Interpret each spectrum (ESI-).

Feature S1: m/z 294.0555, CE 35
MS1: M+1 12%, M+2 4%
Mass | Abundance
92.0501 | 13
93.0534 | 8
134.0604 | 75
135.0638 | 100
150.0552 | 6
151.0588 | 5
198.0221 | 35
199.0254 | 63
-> Ion formula C12H12N3O4S-; adduct and structure open. Retention 442 s.

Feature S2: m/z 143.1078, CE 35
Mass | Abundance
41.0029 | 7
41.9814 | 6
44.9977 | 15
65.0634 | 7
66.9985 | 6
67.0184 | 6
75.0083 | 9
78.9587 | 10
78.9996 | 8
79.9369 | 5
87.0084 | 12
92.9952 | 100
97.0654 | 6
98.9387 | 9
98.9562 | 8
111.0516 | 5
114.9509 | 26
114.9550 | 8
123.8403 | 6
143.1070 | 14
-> Ion formula C8H15O2-; adduct and structure open. Some main peaks are unassigned, so the spectrum may be mixed. The spectrum may be mixed. Retention 453 s.

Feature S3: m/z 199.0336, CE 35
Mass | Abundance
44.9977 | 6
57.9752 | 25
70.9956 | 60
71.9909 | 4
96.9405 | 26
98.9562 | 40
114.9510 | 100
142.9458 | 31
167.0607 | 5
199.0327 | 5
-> Ion formula probably C11H7N2S-. Some main peaks are unassigned, so the spectrum may be mixed. The spectrum may be mixed. Retention 475 s.

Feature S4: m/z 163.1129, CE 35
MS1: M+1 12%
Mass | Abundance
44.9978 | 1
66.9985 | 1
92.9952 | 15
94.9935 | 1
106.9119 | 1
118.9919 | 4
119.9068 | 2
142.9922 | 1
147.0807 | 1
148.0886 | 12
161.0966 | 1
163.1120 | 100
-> Likely formula C11H16O ([M-H]-, ion C11H15O-). Retention 516 s.

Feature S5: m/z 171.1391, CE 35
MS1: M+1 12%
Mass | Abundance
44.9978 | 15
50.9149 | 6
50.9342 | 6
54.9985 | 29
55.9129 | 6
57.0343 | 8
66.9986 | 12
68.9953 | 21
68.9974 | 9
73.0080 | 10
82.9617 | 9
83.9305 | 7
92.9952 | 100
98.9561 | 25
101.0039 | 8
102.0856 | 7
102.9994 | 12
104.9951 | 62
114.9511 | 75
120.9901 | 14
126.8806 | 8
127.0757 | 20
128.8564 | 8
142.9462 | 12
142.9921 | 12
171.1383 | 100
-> Ion formula probably C10H19O2-. Some main peaks are unassigned, so the spectrum may be mixed. Retention 486 s.

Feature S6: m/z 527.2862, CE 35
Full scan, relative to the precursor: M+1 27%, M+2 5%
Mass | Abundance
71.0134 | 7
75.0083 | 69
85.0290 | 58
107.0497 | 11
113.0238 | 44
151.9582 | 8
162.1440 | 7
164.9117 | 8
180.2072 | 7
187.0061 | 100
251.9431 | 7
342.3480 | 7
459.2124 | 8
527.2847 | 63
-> Unassigned. Retention 442 s.

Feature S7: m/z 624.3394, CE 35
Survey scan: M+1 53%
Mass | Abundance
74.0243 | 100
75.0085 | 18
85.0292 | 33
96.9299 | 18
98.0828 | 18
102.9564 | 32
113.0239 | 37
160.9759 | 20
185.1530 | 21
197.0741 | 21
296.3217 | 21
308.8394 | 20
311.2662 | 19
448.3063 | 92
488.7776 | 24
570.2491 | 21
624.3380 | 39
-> Likely formula C32H51NO11 ([M-H]-, ion C32H50NO11-). Retention 468 s.

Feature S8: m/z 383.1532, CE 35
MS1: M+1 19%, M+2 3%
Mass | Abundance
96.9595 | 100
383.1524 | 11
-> Likely formula C19H28O6S ([M-H]-, ion C19H27O6S-). Likely class: Steroids and steroid derivatives. A better scan would help confirm this. (p = 0.76). Retention 497 s.
Peaks:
  96.9595: HO4S-
  383.1524: precursor
Ranked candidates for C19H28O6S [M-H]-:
  3beta-sulfooxy-16alpha-hydroxy-androst-5-en-17-one, CC12CCC3C(CC=C4CC(OS(=O)(=O)O)CCC43C)C1CC(O)C2=O (0.18)
  CC12CCC3C(C(O)C=C4CC(OS(=O)(=O)O)CCC43C)C1CCC2=O (0.07)
  CC12CCC3C(CC=C4CC(O)(OS(=O)(=O)O)CCC43C)C1CCC2=O (0.03)
  11-ketoetiocholanolone sulfate, CC12CC(=O)C3C(CCC4CC(OS(=O)(=O)O)CCC43C)C1CCC2=O (0.03)
  19-hydroxy-17-oxoandrost-5-en-3-yl sulfuric acid, CC12CCC3C(CC=C4CC(OS(=O)(=O)O)CCC43CO)C1CCC2=O (0.03)
  none of these (0.66)

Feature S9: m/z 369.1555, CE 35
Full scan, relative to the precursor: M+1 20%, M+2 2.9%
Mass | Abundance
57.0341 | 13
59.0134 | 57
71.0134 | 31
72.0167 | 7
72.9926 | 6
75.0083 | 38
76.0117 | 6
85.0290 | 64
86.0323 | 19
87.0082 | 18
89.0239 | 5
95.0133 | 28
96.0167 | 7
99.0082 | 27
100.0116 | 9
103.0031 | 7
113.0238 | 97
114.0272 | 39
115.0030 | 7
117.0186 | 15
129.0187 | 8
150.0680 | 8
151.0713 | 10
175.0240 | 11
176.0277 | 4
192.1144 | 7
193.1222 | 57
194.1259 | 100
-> Ion formula C18H25O8-; adduct and structure open. (p = 0.99). Retention 443 s.
Peaks:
  57.0341: C3H5O-
  59.0134: C2H3O2-
  71.0134: C3H3O2-
  72.9926: C2HO3-
  75.0083: C2H3O3-
  85.0290: C4H5O2-
  87.0082: C3H3O3-
  89.0239: C3H5O3-
  95.0133: C5H3O2-
  99.0082: C4H3O3-
  103.0031: C3H3O4-
  113.0238: C5H5O3-
  115.0030: C4H3O4-
  117.0186: C4H5O4-
  129.0187: C5H5O4-
  175.0240: C6H7O6- (loss of C12H18O2)
  193.1222: C12H17O2- (loss of C6H8O6)

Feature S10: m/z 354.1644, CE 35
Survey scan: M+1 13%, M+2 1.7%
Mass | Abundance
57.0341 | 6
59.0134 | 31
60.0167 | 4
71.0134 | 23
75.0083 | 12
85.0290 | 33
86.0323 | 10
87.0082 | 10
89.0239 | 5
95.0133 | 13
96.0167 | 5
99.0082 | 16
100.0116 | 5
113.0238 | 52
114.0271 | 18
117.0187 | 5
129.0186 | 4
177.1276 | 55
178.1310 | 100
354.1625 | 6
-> Likely formula C18H26O7 ([M-H]-, ion C18H25O7-). Likely class: Organooxygen compounds. What was isolated is the M+1 isotope of that ion. (p = 0.92). Retention 493 s.

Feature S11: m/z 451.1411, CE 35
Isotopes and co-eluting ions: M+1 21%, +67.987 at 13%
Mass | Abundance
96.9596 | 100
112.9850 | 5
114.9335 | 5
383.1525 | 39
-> Ion formula probably C20H28NaO8S-. This ion alone may not settle the call. (p = 0.72). Retention 494 s.
Peaks:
  96.9596: HO4S-
  112.9850: C2H2NaO4-
  383.1525: C19H27O6S- (loss of CHNaO2)

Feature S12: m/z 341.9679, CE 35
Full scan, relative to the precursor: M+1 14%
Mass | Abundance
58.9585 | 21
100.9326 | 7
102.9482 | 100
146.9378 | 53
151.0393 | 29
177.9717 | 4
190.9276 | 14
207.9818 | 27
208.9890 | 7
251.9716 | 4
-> Likely inorganic or metal-containing ion. (p = 0.65). Retention 448 s.

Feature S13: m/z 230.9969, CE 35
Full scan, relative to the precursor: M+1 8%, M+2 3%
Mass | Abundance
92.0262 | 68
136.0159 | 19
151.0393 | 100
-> Tentatively methyl-4-hydroxybenzoate O-sulfate, COC(=O)c1ccc(OS(=O)(=O)O)cc1 or a related isomer (C8H8O6S, [M-H]-). (p = 0.51). Retention 437 s.
Peaks:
  92.0262: C6H4O-•
  136.0159: C7H4O3-•
  151.0393: C8H7O3- (loss of SO3)
Ranked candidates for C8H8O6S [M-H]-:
  methyl-4-hydroxybenzoate O-sulfate, COC(=O)c1ccc(OS(=O)(=O)O)cc1 (0.31)
  Vanillin-4-sulfate, COc1cc(C=O)ccc1OS(=O)(=O)O (0.04)
  COC(=O)c1cccc(OS(=O)(=O)O)c1 (in silico) (0.03)
  none of these (0.62)

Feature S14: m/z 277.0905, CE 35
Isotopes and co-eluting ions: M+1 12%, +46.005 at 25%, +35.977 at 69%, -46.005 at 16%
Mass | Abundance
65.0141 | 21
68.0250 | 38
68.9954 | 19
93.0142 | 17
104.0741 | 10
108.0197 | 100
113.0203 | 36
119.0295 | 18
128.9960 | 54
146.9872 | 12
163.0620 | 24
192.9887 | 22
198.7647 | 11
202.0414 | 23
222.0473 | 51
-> Ion formula probably C13H11F2N4O-. (p = 0.81). Retention 465 s.
Peaks:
  65.0141: C3HN2-
  108.0197: C4H2N3O- (loss of C9H9F2N)
  113.0203: C6H3F2- (loss of C7H8N4O)
  119.0295: C8H4F- (loss of C5H7FN4O)
  163.0620: C7H7N4O- (loss of C6H4F2)
  202.0414: C10H5FN3O- (loss of C3H6FN)
  222.0473: C10H6F2N3O- (loss of C3H5N)

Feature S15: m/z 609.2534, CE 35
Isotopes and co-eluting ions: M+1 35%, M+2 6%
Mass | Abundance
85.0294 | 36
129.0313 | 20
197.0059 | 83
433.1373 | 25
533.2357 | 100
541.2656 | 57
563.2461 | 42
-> Ion formula probably C28H42NaO13-. This ion alone may not settle the call. (p = 0.57). Retention 445 s.
Peaks:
  85.0294: C4H5O2-
  129.0313: C7H6NaO-
  197.0059: C6H6NaO6-
  533.2357: C28H37O10- (loss of H5NaO3)
  563.2461: C27H40NaO11- (loss of CH2O2)

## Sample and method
Sample origin: Homo sapiens
Acquired on: Thermo Orbitrap Fusion Lumos Tribrid
Preparation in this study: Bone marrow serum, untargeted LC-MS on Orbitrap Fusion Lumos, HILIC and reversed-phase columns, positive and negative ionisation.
Sample metadata: material: bone marrow serum; time: day 28 after CAR T infusion; treatment: CD19 CAR T cell therapy; method: reversed-phase negative; clinical group: leukemia, long-term responder to CD19 CAR T therapy
Data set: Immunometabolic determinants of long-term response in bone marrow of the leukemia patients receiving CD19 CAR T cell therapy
